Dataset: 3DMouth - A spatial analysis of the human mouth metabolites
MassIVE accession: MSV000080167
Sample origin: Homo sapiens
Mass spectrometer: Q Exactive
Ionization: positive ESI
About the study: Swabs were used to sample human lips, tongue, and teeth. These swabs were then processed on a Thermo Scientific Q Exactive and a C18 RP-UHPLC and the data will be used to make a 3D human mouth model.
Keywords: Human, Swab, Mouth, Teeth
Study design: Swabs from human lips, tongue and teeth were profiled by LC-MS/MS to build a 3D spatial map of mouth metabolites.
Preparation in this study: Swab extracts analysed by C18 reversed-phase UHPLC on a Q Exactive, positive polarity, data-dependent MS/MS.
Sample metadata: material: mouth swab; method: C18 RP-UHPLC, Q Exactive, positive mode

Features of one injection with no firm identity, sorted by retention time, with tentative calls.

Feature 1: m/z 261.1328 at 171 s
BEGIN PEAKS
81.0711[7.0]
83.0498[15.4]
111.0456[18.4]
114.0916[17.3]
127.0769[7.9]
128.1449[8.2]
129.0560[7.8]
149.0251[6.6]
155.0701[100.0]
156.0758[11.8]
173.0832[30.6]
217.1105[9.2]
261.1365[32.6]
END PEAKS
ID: Probably not a sample metabolite as such: magnesium adduct ion, MgC12H19N3O2+.

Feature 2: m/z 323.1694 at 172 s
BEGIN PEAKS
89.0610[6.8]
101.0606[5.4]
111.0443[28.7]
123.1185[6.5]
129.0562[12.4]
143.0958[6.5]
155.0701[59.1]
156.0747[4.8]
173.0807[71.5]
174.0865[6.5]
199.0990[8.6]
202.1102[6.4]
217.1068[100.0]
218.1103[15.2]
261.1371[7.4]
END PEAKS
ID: Low-mass fragments fit 111.0443 C6H7O2+, 101.0606 C5H9O2+. Formula: undetermined. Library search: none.

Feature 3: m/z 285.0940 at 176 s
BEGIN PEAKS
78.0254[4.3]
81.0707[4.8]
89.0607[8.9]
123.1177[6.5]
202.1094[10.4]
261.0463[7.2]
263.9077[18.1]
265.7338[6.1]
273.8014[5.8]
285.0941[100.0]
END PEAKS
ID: Low-mass fragments fit 81.0707 C6H9+. Formula: undetermined. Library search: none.

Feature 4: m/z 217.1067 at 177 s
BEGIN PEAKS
83.0496[14.9] C5H7O+
83.0861[6.8] C6H11+
85.0653[4.6] C5H9O+
89.0601[9.2]
101.0600[14.3]
111.0442[54.4] C4H5N3O+•
112.0473[4.4]
116.1436[4.1]
127.0754[5.5]
129.0546[26.8] C7H8NNa+•
155.0700[100.0]
156.0733[9.6]
173.0806[73.3] C7H10N4Na+ (loss of C2H4O)
174.0838[8.3]
194.9430[8.2]
199.0960[7.5] C9H12N4Na+ (loss of H2O)
217.1066[69.7] C9H14N4NaO+ (precursor)
END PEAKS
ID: Best ion formula, uncertain: C9H14N4NaO+. This spectrum alone may not be enough to confirm it.

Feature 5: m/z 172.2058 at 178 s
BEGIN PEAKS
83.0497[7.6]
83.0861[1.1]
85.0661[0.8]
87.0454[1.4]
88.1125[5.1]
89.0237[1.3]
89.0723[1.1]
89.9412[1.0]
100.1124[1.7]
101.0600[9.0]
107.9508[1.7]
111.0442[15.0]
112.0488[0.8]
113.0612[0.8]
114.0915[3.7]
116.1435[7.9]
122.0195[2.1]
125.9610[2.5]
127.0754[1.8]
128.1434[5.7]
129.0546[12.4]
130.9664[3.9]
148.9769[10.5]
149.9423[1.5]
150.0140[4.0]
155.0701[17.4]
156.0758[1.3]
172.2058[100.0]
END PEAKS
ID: Precursor loses C4H8 to 116.1435. Low-mass fragments fit 116.1435 C7H18N+, 100.1124 C6H14N+, 88.1125 C5H14N+. Formula: undetermined. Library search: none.

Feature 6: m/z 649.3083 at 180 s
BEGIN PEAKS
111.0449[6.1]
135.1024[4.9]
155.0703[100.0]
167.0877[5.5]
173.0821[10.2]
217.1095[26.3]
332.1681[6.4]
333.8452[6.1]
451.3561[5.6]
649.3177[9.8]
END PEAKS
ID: Low-mass fragments fit 173.0821 C8H13O4+, 111.0449 C6H7O2+. Formula: undetermined. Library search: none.

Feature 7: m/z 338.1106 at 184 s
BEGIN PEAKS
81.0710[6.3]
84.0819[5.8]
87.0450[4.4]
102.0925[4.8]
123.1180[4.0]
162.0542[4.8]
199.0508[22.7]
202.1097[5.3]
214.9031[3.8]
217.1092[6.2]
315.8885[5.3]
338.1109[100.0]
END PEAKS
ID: Low-mass fragments fit 87.0450 C4H7O2+. Formula: undetermined. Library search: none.

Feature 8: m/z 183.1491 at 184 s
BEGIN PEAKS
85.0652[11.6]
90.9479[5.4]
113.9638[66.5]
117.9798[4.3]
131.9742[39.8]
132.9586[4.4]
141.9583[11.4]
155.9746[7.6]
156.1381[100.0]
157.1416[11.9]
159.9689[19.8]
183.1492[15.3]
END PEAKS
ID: Best ion formula, uncertain: C10H19N2O+. This scan alone may not settle the call. Much of the strong signal is not assigned to this ion.

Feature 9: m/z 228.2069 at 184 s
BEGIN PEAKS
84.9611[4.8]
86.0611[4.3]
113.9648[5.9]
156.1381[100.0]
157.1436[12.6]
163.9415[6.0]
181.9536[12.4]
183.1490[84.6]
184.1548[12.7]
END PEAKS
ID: Best ion formula, uncertain: C12H26N3O+. This spectrum alone may not be enough to confirm it.

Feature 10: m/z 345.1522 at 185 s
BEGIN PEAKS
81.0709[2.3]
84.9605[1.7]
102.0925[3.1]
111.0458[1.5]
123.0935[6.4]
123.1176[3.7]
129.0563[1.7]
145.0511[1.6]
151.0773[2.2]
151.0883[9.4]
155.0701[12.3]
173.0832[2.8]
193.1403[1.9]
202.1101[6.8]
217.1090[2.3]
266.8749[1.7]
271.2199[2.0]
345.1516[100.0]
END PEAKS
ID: Low-mass fragments fit 173.0832 C9H9N4+, 123.1176 C9H15+. Formula: undetermined. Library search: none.

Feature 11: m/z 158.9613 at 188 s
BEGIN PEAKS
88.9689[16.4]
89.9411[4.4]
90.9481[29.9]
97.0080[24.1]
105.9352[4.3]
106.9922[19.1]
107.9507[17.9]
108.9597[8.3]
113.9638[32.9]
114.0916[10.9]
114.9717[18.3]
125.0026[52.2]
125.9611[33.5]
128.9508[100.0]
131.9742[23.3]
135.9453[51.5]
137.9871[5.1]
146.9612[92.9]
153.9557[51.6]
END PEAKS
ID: Reads as inorganic or metal-containing ion.

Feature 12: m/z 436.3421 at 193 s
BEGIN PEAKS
100.9921[4.1]
123.1180[4.7] C9H15+
140.0694[8.4]
149.0232[100.0] C8H5O3+
150.0278[6.7]
155.0701[36.4] C8H11O3+
156.0762[21.2]
157.0771[7.5]
158.0796[5.7]
167.0349[7.3] C8H7O4+
173.0820[8.1] C8H13O4+
187.0620[4.2]
231.0910[4.0]
298.7041[4.1]
337.1343[5.7]
END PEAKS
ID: C26H46NO4+; most likely C26H42O4 as [M+NH4]+. No structure assigned. Likely class: Benzene and substituted derivatives. This scan alone may not settle the call.
Structure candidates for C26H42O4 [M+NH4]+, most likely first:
  Dinonyl phthalate, CCCCCCCCCOC(=O)c1ccccc1C(=O)OCCCCCCCCC: 0.10
  Octyl decyl phthalate, CCCCCCCCCCOC(=O)c1ccccc1C(=O)OCCCCCCCC: 0.05
  1-O-heptyl 2-O-undecyl benzene-1,2-dicarboxylate, CCCCCCCCCCCOC(=O)c1ccccc1C(=O)OCCCCCCC: 0.03
  bis(2-ethylheptyl) benzene-1,2-dicarboxylate, CCCCCC(CC)COC(=O)c1ccccc1C(=O)OCC(CC)CCCCC: 0.03
  something else: 0.79

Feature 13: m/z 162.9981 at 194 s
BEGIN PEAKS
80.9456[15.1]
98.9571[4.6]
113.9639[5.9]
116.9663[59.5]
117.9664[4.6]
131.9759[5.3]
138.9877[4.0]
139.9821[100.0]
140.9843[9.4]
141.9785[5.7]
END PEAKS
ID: Reads as inorganic or metal-containing ion.

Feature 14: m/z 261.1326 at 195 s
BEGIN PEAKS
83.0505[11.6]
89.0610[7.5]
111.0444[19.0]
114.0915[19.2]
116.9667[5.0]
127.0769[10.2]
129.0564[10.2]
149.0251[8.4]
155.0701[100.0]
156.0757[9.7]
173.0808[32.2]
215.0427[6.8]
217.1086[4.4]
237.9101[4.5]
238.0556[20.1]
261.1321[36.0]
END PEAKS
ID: Probably not a sample metabolite as such: magnesium adduct ion, MgC12H19N3O2+.

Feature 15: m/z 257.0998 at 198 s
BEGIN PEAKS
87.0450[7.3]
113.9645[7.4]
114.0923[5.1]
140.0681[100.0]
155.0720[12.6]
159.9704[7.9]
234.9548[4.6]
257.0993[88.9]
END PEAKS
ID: Low-mass fragments fit 87.0450 C4H7O2+. Formula: undetermined. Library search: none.

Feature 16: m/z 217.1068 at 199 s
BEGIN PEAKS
83.0497[14.7] C5H7O+
89.0602[8.2]
101.0601[13.7]
111.0443[54.4] C4H5N3O+•
127.0757[5.5]
129.0547[25.9] C7H8NNa+•
155.0701[100.0]
156.0736[9.8]
173.0807[76.5] C7H10N4Na+ (loss of C2H4O)
174.0842[8.6]
194.9433[4.9]
199.0962[8.1] C9H12N4Na+ (loss of H2O)
217.1067[72.1] C9H14N4NaO+ (precursor)
END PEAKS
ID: Best ion formula, uncertain: C9H14N4NaO+. This spectrum alone may not be enough to confirm it.

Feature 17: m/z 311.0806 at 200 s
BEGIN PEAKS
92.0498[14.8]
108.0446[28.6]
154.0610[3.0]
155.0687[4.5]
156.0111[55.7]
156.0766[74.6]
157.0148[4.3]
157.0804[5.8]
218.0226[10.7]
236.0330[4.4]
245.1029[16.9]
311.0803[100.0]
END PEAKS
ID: Low-mass fragments fit 108.0446 C6H6NO+, 92.0498 C6H6N+. Formula: undetermined. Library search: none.

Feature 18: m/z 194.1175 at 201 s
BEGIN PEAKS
89.0611[5.8]
93.0586[2.2]
107.0506[4.7] C7H7O+ (loss of C4H9NO)
108.0459[2.7] C6H6NO+ (loss of C5H10O)
109.9601[2.7]
113.9651[3.0]
135.0440[52.6] C8H7O2+ (loss of C3H9N)
136.0493[4.8]
161.0470[6.2]
170.0526[5.5]
170.9754[3.1]
191.0589[3.8]
194.1174[100.0] C11H16NO2+ (precursor)
END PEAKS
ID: Best ion formula, uncertain: C11H16NO2+. This scan alone may not settle the call.

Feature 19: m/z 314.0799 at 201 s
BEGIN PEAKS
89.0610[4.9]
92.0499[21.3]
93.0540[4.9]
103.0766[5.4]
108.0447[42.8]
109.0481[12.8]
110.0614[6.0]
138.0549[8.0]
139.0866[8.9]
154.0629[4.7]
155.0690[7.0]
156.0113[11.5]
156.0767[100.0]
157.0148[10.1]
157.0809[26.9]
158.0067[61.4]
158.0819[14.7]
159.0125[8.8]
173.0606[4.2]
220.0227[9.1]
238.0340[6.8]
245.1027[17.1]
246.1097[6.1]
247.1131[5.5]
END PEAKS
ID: Low-mass fragments fit 158.0819 C7H12NO3+, 108.0447 C6H6NO+, 92.0499 C6H6N+. Formula: undetermined. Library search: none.
